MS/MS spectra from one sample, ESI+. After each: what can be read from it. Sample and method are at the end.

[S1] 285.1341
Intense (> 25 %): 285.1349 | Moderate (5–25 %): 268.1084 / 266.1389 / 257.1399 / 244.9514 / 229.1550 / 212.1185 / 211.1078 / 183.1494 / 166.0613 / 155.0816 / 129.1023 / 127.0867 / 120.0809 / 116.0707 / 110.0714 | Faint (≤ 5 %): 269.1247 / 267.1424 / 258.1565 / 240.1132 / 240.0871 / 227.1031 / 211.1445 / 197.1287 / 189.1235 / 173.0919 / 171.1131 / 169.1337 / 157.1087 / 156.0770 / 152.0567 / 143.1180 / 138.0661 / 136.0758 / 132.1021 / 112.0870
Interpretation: C15H17N4O2+; most likely C15H16N4O2 as [M+H]+. No structure assigned. Elutes at 54 s.
Annotated peaks: 110.0714 C5H8N3+; 112.0870 C5H10N3+; 116.0707 C5H10NO2+; 127.0867 C6H11N2O+; 138.0661 C6H8N3O+; 155.0816 C7H11N2O2+; 156.0770 C6H10N3O2+; 166.0613 C7H8N3O2+; 212.1185 C13H14N3+ (loss of C2H3NO2); 240.1132 C14H14N3O+ (loss of CH3NO); 257.1399 C14H17N4O+ (loss of CO); 268.1084 C15H14N3O2+ (loss of NH3); 285.1349 precursor
Candidates, with the chance of each: CYCLO(-HIS-PHE), O=C1NC(Cc2cnc[nH]2)C(=O)NC1Cc1ccccc1 as [M+H]+, p=15%; Phe-his, NC(Cc1ccccc1)C(=O)NC(Cc1cnc[nH]1)C(=O)O as [M+H-H2O]+, p=11%; other, p=74%

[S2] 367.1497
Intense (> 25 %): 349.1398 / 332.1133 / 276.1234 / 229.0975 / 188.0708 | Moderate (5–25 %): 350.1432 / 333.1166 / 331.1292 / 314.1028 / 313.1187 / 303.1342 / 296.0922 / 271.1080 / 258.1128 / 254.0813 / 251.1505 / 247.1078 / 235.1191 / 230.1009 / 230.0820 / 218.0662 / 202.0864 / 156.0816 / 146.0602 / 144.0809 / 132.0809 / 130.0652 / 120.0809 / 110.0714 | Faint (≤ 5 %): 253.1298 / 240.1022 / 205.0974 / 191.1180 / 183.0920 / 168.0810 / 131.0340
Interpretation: [M+H]+ of C17H22N2O7; probably 1-beta-D-Glucopyranosyl-L-tryptophan, NC(Cc1cn(C2OC(CO)C(O)C(O)C2O)c2ccccc12)C(=O)O or a near isomer. Elutes at 50 s.
Annotated peaks: 130.0652 C9H8N+; 131.0340 C5H7O4+; 132.0809 C9H10N+; 144.0809 C10H10N+; 146.0602 C9H8NO+; 156.0816 C11H10N+; 168.0810 C12H10N+; 188.0708 C11H10NO2+; 191.1180 C11H15N2O+; 202.0864 C12H12NO2+; 205.0974 C11H13N2O2+; 218.0662 C8H12NO6+; 229.0975 C13H13N2O2+; 230.0820 C13H12NO3+; 240.1022 C15H14NO2+; 247.1078 C13H15N2O3+; 254.0813 C15H12NO3+; 258.1128 C15H16NO3+; 271.1080 C15H15N2O3+ (loss of C2H8O4); 276.1234 C15H18NO4+ (loss of C2H5NO3); 296.0922 C17H14NO4+ (loss of H9NO3); 303.1342 C16H19N2O4+ (loss of CH2O2 + H2O); 313.1187 C17H17N2O4+ (loss of 3 H2O); 314.1028 C17H16NO5+ (loss of 2 H2O + NH3); 331.1292 C17H19N2O5+ (loss of 2 H2O); 332.1133 C17H18NO6+ (loss of H2O + NH3); 349.1398 C17H21N2O6+ (loss of H2O)
Candidates for C17H22N2O7 [M+H]+, with the chance of each: Tryptophan 2-C-mannoside, NC(Cc1c(C2OC(CO)C(O)C(O)C2O)[nH]c2ccccc12)C(=O)O, p=30%; 1-beta-D-Glucopyranosyl-L-tryptophan, NC(Cc1cn(C2OC(CO)C(O)C(O)C2O)c2ccccc12)C(=O)O, p=22%; O=C(O)C1Cc2c([nH]c3ccccc23)C(C(O)C(O)C(O)C(O)CO)N1, p=3%; other, p=45%

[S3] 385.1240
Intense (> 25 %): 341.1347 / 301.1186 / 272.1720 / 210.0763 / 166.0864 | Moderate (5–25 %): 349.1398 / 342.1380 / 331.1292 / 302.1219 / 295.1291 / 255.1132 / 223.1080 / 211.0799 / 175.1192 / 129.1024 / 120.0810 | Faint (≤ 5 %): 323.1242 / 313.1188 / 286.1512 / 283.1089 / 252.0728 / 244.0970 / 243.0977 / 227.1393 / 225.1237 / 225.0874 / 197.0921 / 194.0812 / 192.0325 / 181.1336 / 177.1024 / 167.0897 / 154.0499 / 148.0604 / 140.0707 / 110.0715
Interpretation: Mass differences fit CO2 to 341.1347. Elutes at 50 s.

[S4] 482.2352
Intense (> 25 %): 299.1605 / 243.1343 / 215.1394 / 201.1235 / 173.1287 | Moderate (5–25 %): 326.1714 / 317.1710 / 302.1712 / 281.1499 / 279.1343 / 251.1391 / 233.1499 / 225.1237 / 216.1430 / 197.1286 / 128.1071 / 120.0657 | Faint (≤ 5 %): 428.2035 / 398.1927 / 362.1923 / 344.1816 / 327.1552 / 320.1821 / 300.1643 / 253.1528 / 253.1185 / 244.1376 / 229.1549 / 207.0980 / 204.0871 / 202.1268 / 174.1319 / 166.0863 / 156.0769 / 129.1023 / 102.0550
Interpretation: Tentative composition C19H36N3O11+. Elutes at 48 s.
Annotated peaks: 102.0550 C4H8NO2+; 128.1071 C7H14NO+; 173.1287 C8H17N2O2+; 197.1286 C10H17N2O2+; 201.1235 C9H17N2O3+; 215.1394 C10H19N2O3+; 225.1237 C11H17N2O3+; 233.1499 C10H21N2O4+; 243.1343 C11H19N2O4+; 251.1391 C13H19N2O3+; 299.1605 C14H23N2O5+; 302.1712 C13H24N3O5+; 317.1710 C14H25N2O6+; 398.1927 C18H28N3O7+ (loss of CH8O4)

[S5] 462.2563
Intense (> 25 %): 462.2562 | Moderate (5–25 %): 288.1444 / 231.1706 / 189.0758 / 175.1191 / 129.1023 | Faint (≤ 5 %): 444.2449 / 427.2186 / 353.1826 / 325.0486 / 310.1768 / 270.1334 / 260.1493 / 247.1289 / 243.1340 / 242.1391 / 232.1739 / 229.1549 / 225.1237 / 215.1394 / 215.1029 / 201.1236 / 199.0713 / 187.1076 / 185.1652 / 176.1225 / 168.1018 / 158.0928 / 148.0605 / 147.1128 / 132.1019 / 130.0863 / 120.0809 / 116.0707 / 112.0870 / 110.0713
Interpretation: Tentative composition C19H36N5O8+. Another ion of the same compound would help confirm this. Elutes at 52 s.
Annotated peaks: 110.0713 C5H8N3+; 112.0870 C5H10N3+; 116.0707 C5H10NO2+; 130.0863 C6H12NO2+; 132.1019 C6H14NO2+; 147.1128 C6H15N2O2+; 148.0605 C5H10NO4+; 158.0928 C6H12N3O2+; 168.1018 C9H14NO2+; 175.1191 C6H15N4O2+; 185.1652 C10H21N2O+; 187.1076 C8H15N2O3+; 189.0758 C8H13O5+; 199.0713 C8H11N2O4+; 201.1236 C9H17N2O3+; 215.1029 C9H15N2O4+; 215.1394 C10H19N2O3+; 225.1237 C11H17N2O3+; 229.1549 C11H21N2O3+; 231.1706 C11H23N2O3+; 242.1391 C12H20NO4+; 243.1340 C11H19N2O4+; 247.1289 C10H19N2O5+; 260.1493 C12H22NO5+; 270.1334 C13H20NO5+; 288.1444 C13H22NO6+; 310.1768 C15H24N3O4+; 353.1826 C16H25N4O5+; 427.2186 C19H31N4O7+ (loss of H2O + NH3); 444.2449 C19H34N5O7+ (loss of H2O); 462.2562 precursor

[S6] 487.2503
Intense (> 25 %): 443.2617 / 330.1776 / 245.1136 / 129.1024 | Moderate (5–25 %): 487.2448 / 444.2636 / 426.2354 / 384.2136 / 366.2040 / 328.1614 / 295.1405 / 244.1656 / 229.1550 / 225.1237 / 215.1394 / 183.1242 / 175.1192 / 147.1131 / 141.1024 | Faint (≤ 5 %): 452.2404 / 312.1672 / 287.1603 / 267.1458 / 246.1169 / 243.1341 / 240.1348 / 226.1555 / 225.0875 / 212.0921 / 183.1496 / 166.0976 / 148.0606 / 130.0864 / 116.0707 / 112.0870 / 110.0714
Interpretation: Mass differences fit CO2 to 443.2617. Small ions: 147.1131 C6H15N2O2+, 141.1024 C7H13N2O+. Elutes at 53 s.

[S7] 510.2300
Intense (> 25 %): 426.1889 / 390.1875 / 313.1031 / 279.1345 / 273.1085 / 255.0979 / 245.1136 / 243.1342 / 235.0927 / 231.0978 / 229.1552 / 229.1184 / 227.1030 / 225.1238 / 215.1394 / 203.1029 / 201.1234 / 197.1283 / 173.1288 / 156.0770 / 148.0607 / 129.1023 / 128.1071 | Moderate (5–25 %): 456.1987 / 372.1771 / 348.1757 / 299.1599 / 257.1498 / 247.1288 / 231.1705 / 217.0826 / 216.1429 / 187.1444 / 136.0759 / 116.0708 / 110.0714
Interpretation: Tentative composition C20H36N3O12+. Elutes at 47 s.
Annotated peaks: 110.0714 C5H8N3+; 116.0708 C5H10NO2+; 128.1071 C7H14NO+; 148.0607 C5H10NO4+; 156.0770 C6H10N3O2+; 173.1288 C8H17N2O2+; 187.1444 C9H19N2O2+; 197.1283 C10H17N2O2+; 201.1234 C9H17N2O3+; 203.1029 C8H15N2O4+; 215.1394 C10H19N2O3+; 217.0826 C8H13N2O5+; 225.1238 C11H17N2O3+; 227.1030 C10H15N2O4+; 229.1184 C10H17N2O4+; 229.1552 C11H21N2O3+; 231.0978 C9H15N2O5+; 231.1705 C11H23N2O3+; 235.0927 C8H15N2O6+; 243.1342 C11H19N2O4+; 245.1136 C10H17N2O5+; 247.1288 C10H19N2O5+; 255.0979 C11H15N2O5+; 257.1498 C12H21N2O4+; 273.1085 C11H17N2O6+; 279.1345 C14H19N2O4+; 299.1599 C14H23N2O5+; 348.1757 C14H26N3O7+; 372.1771 C16H26N3O7+; 390.1875 C16H28N3O8+; 426.1889 C19H28N3O8+ (loss of CH8O4); 456.1987 C20H30N3O9+ (loss of 3 H2O)

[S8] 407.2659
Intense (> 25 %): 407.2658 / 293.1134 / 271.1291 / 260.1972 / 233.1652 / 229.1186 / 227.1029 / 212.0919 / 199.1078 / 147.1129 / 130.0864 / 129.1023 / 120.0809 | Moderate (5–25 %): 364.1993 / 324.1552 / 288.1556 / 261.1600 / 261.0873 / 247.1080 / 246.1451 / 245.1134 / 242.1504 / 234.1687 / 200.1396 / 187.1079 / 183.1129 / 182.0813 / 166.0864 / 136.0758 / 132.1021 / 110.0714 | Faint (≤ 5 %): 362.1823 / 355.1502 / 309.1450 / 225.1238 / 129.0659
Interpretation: Tentatively FIK, CCC(C)C(NC(=O)C(N)Cc1ccccc1)C(=O)NC(CCCCN)C(=O)O or a related isomer (C21H34N4O4, [M+H]+). Likely class: Polypeptides. Elutes at 53 s.
Annotated peaks: 110.0714 C5H8N3+; 129.0659 C5H9N2O2+; 130.0864 C6H12NO2+; 132.1021 C6H14NO2+; 147.1129 C6H15N2O2+; 166.0864 C9H12NO2+; 182.0813 C9H12NO3+; 183.1129 C9H15N2O2+; 187.1079 C8H15N2O3+; 199.1078 C9H15N2O3+; 200.1396 C9H18N3O2+; 212.0919 C10H14NO4+; 225.1238 C11H17N2O3+; 227.1029 C10H15N2O4+; 229.1186 C10H17N2O4+; 233.1652 C14H21N2O+; 242.1504 C11H20N3O3+; 246.1451 C10H20N3O4+; 247.1080 C13H15N2O3+; 260.1972 C12H26N3O3+; 261.1600 C15H21N2O2+; 407.2658 precursor

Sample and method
Instrument: Q Exactive
Sample: run type: medium control; extract: methanol-water (1:1); method: C18 reverse phase, positive mode, Q Exactive
Dataset: Populus trees 153 microbial isolates
